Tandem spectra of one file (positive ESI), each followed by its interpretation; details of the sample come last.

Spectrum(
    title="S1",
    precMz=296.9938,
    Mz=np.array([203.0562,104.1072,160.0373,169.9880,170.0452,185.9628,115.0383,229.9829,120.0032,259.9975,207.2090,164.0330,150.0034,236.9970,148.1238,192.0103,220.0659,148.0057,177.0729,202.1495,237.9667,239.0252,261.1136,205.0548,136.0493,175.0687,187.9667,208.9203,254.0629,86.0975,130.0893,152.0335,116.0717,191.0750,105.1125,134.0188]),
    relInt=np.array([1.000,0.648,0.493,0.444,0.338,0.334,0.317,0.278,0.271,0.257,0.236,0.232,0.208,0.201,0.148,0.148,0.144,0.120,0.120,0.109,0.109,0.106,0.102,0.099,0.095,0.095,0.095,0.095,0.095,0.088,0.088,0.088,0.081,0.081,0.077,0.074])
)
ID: By mass alone: 86.0975 C5H12N+. Elutes at 16 s.

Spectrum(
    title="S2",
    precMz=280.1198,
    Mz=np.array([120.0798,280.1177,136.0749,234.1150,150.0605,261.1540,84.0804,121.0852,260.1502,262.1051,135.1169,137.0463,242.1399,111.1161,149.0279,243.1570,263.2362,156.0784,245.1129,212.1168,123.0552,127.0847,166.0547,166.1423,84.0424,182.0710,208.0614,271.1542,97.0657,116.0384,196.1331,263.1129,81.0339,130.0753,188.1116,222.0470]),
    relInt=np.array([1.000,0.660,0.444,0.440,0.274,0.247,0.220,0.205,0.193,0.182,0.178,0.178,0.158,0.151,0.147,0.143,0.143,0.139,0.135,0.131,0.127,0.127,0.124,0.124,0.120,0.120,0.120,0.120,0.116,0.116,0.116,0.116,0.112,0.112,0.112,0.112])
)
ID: Ion formula probably C14H18NO5+. Elutes at 89 s.

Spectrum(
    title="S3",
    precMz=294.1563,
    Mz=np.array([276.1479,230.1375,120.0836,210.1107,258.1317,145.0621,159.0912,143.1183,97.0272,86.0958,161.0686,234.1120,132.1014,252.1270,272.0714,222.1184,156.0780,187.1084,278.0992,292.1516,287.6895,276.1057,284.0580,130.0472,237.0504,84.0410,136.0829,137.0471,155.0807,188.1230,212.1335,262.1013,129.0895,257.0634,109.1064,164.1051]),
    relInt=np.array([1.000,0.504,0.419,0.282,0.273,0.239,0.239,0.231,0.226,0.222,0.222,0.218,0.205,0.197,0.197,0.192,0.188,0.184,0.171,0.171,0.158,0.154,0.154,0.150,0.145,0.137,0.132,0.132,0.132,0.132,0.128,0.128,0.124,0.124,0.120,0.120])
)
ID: Mass differences fit H2O to 276.1479, C6H10O5 to 132.1014. By mass alone: 86.0958 C5H12N+. Elutes at 90 s.

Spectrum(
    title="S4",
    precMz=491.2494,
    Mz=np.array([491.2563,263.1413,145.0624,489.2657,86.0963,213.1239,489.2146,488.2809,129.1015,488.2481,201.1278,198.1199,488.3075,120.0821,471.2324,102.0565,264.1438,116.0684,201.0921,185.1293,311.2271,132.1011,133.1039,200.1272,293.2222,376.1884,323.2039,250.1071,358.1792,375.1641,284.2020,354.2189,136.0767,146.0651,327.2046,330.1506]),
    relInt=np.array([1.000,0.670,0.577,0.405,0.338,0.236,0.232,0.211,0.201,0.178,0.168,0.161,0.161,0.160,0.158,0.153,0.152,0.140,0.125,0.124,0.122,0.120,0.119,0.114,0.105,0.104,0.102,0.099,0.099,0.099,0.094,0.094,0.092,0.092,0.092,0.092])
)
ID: Ion formula probably C24H35N4O7+. A better scan would help confirm this. Confidence 0.66. Elutes at 188 s.
Peak assignments: 491.2563 = precursor; 376.1884 = C19H26N3O5+; 358.1792 = C19H24N3O4+; 354.2189 = C21H28N3O2+; 327.2046 = C15H27N4O4+; 323.2039 = C22H27O2+; 263.1413 = C14H19N2O3+; 213.1239 = C10H17N2O3+; 201.1278 = C14H17O+; 201.0921 = C13H13O2+; 185.1293 = C9H17N2O2+; 145.0624 = C5H9N2O3+; 136.0767 = C8H10NO+; 133.1039 = C10H13+; 129.1015 = C6H13N2O+; 120.0821 = C8H10N+; 102.0565 = C4H8NO2+; 86.0963 = C5H12N+

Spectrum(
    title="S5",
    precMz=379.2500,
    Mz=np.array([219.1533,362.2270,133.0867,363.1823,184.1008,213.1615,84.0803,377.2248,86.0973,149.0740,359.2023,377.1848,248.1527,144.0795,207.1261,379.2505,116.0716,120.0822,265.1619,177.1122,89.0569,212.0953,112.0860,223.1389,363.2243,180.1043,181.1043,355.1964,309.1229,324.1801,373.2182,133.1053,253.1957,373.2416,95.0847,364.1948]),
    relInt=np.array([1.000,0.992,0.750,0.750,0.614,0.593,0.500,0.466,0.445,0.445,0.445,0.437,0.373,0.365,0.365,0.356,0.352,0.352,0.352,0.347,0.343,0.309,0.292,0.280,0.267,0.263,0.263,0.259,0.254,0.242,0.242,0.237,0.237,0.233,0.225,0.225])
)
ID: Mass differences fit NH3 to 362.2270. By mass alone: 116.0716 C5H10NO2+, 86.0973 C5H12N+, 84.0803 C5H10N+. Elutes at 202 s.

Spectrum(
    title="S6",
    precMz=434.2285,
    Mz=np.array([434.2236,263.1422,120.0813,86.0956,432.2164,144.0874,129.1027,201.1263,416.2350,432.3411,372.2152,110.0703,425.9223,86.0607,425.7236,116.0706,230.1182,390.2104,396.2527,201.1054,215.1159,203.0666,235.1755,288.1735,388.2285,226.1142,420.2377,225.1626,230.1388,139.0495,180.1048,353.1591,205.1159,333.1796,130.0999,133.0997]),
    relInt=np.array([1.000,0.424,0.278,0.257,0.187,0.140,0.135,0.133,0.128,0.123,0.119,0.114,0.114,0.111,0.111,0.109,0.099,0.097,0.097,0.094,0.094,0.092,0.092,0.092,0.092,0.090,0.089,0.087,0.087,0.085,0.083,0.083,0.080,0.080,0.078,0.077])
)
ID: Mass differences fit C6H10O4 to 288.1735. By mass alone: 116.0706 C5H10NO2+, 86.0956 C5H12N+, 86.0607 C4H8NO+. Elutes at 211 s.

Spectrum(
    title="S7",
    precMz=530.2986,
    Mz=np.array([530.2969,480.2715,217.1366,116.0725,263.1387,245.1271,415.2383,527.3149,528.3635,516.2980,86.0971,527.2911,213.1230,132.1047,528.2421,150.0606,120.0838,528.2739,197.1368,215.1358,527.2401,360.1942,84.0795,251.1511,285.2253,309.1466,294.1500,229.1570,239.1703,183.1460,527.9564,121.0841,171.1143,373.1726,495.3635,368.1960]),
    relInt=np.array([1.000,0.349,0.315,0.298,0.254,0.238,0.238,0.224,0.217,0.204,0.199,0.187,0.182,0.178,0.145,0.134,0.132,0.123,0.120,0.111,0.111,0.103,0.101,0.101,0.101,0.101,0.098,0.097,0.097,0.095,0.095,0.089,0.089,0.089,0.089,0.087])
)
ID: By mass alone: 132.1047 C6H14NO2+, 116.0725 C5H10NO2+, 86.0971 C5H12N+. Elutes at 230 s.

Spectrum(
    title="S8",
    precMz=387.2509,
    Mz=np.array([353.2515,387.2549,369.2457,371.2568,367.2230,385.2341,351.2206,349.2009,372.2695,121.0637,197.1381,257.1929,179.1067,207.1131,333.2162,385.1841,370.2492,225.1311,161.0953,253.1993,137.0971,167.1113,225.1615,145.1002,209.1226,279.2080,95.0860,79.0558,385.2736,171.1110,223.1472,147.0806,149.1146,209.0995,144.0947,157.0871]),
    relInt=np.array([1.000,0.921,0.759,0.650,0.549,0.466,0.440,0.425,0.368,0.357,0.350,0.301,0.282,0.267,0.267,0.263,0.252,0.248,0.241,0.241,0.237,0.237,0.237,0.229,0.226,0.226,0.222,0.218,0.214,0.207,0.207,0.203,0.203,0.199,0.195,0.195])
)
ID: Ion formula probably C24H35O4+. A better scan would help confirm this. Elutes at 245 s.

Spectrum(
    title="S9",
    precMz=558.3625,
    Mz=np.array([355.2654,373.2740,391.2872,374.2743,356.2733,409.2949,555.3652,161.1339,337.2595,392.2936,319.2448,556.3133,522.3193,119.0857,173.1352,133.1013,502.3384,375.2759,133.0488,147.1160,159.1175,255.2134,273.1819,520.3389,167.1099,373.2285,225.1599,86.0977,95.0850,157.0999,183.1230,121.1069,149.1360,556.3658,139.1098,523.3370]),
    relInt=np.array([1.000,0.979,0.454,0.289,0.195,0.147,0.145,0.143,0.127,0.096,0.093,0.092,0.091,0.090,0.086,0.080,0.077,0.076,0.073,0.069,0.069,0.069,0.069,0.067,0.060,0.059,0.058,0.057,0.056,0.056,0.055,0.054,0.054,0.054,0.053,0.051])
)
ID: Ion C29H52NO9+, likely [M+NH4]+ of C29H48O9; structure open. Some main peaks are unassigned, so the spectrum may be mixed. Elutes at 289 s.

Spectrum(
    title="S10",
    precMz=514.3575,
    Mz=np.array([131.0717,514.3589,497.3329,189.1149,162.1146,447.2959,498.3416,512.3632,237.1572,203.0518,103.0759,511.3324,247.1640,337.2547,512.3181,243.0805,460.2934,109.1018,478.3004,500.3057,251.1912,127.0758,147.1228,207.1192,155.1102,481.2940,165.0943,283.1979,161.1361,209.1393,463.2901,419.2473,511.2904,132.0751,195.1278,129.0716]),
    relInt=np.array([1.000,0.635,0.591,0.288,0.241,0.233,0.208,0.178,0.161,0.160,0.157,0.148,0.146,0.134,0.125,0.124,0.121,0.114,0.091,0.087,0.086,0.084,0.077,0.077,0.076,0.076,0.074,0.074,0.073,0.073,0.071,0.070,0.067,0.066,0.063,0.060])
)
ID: Formula candidates: C31H48NO5+ (76% of fragment height). Mass differences fit NH3 to 497.3329. Elutes at 315 s.

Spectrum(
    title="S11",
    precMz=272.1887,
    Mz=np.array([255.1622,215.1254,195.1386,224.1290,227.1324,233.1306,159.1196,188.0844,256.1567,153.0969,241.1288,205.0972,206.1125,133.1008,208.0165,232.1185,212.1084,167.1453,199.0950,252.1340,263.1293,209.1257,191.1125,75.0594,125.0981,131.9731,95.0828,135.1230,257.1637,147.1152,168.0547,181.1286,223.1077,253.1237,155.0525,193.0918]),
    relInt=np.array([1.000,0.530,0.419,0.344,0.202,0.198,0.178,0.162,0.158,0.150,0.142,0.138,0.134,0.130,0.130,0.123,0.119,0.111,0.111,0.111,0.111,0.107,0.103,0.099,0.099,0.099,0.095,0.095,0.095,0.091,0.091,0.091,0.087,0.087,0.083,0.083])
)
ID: Ion formula probably C14H26NO4+. This ion alone may not settle the call. Confidence 0.58. Elutes at 318 s.
Peak assignments: 256.1567 = C13H22NO4+ loss of CH4; 255.1622 = C14H23O4+ loss of NH3; 224.1290 = C12H18NO3+ loss of C2H8O; 195.1386 = C12H19O2+ loss of C2H7NO2; 167.1453 = C11H19O+; 159.1196 = C12H15+; 133.1008 = C10H13+; 125.0981 = C8H13O+

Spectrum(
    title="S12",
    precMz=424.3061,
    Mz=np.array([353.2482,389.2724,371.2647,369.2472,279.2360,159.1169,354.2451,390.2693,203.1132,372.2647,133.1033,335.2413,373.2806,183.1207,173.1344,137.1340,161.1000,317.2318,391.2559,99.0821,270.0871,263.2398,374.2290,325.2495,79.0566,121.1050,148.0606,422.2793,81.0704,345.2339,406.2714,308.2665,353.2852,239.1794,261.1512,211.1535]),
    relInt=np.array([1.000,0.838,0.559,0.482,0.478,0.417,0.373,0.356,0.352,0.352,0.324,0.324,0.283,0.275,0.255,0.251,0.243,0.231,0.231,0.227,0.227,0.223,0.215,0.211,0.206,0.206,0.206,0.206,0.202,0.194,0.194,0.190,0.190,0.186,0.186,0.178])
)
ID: Ion formula probably C24H42NO5+. Class: Steroids and steroid derivatives. Confidence 0.83. Elutes at 362 s.
Peak assignments: 390.2693 = C23H36NO4+ loss of CH6O; 389.2724 = C24H37O4+ loss of H2O + NH3; 371.2647 = C24H35O3+ loss of 2 H2O + NH3; 354.2451 = C23H32NO2+ loss of CH10O3; 353.2482 = C24H33O2+ loss of H9NO3; 335.2413 = C24H31O+ loss of H11NO4; 317.2318 = C17H33O5+; 279.2360 = C18H31O2+; 263.2398 = C18H31O+; 173.1344 = C13H17+; 159.1169 = C12H15+; 137.1340 = C10H17+; 133.1033 = C10H13+; 99.0821 = C6H11O+; 81.0704 = C6H9+; 79.0566 = C6H7+

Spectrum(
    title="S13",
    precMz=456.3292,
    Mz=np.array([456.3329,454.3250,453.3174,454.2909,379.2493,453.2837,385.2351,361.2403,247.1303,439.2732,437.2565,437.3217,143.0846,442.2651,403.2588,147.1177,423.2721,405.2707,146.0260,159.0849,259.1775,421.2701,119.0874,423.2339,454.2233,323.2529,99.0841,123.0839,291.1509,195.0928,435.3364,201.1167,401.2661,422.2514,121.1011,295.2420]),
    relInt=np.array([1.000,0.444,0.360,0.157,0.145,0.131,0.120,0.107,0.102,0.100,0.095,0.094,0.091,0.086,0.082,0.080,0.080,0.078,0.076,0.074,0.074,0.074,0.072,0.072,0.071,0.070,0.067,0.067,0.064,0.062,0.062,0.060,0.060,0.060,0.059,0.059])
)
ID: Ion formula probably C25H46NO6+. A better scan would help confirm this. Elutes at 364 s.

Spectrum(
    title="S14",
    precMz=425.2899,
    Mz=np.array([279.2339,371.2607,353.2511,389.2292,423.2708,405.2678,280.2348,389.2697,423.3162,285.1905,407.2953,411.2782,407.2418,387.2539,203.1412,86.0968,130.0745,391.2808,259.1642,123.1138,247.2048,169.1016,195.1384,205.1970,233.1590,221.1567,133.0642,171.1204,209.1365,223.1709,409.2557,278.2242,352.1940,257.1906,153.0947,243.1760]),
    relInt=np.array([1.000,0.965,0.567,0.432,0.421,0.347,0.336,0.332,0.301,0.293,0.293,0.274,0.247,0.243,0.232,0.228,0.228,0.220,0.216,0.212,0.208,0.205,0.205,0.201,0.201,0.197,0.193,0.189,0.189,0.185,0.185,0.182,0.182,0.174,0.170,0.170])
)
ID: Mass differences fit 2 H2O to 389.2697, 3 H2O to 371.2607, C6H10O4 to 279.2339. By mass alone: 86.0968 C5H12N+. Elutes at 366 s.

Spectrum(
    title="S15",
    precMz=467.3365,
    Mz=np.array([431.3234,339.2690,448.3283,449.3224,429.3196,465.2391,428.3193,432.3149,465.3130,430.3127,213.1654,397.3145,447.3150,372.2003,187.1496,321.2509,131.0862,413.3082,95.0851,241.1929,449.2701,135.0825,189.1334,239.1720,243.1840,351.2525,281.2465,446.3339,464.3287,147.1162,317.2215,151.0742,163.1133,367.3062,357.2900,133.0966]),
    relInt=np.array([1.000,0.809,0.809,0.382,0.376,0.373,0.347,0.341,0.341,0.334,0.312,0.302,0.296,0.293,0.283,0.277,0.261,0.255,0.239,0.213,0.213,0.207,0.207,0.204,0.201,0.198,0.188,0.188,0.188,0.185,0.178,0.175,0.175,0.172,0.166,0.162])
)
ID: Mass differences fit 3 H2O to 413.3082. By mass alone: 133.0966 C5H13N2O2+. Elutes at 379 s.

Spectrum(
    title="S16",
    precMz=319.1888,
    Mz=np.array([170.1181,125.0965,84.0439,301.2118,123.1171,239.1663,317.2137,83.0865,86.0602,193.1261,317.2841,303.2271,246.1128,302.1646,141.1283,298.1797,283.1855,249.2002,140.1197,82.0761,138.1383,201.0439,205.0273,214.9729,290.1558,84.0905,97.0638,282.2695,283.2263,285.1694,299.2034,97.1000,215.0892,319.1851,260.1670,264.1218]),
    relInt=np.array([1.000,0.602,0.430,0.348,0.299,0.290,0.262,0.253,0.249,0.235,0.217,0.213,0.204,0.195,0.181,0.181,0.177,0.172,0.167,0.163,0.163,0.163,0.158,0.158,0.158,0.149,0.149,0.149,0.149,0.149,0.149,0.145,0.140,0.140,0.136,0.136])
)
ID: Ion formula probably C19H27O4+. A better scan would help confirm this. Some main peaks are unassigned, so the spectrum may be mixed. Elutes at 386 s.

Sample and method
Organism or sample type: Mus musculus
Instrument: maXis
Material: feces
Extract: ethanol-water (9:1)
Strain: C57Bl/6
Health: NASH, HCC, CD8KO
Antibiotics: none
Time: 11 months
Genotype: Cd8a knockout
Method: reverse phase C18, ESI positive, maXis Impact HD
Treatment: high-fat diet
Study: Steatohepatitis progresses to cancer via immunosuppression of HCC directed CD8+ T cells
